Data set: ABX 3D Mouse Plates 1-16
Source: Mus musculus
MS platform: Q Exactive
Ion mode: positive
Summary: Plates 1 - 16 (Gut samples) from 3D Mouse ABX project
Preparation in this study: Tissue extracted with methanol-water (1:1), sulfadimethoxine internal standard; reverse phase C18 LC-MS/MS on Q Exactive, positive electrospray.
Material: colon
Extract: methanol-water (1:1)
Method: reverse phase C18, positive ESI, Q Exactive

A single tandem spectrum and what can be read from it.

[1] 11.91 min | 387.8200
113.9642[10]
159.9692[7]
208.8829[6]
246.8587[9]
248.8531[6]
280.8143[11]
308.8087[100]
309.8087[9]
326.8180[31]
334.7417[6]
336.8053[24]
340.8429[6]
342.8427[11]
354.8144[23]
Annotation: Likely inorganic or metal-containing ion. (p = 0.80)
